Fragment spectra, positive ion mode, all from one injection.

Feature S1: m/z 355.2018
245.042 19
251.138 21 C13H19N2O3+
253.103 21
255.116 24 C20H15+
261.108 21
266.990 19
277.137 42
295.143 100 C18H19N2O2+ (C3H8O lost)
296.192 23
297.159 56 C18H21N2O2+ (C3H6O lost)
304.192 19
312.161 27
321.128 23
323.171 23
324.183 64 C20H24N2O2+•
325.192 33 C20H25N2O2+ (CH2O lost)
326.164 79 C19H22N2O3+•
355.201 38 C21H27N2O3+ (precursor)
Ion formula probably C21H27N2O3+. It comes off at 208 s.

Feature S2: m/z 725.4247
187.111 9 C13H15O+
215.143 18 C15H19O+
216.149 5
233.154 10 C15H21O2+
267.172 9
285.188 9
287.164 5 C18H23O3+
309.185 13 C21H25O2+
327.194 22 C21H27O3+
328.204 6
345.206 79 C21H29O4+
346.206 13
363.216 100 C21H31O5+
364.218 21
722.372 5
The ion is C42H61O10+. This scan alone may not settle the call. It comes off at 213 s.

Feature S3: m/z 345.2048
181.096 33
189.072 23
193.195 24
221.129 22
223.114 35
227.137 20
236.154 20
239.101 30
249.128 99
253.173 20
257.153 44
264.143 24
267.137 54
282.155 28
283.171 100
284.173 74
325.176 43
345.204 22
The ion is C21H29O4+. This scan alone may not settle the call. Some main peaks are unassigned, so the spectrum may be mixed. It comes off at 214 s.

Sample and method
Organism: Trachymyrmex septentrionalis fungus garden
Instrument: maXis
Sample metadata: material: fungus garden; method: C18 reversed phase, ESI, maXis Q-TOF; extract: dichloromethane/methanol
Project: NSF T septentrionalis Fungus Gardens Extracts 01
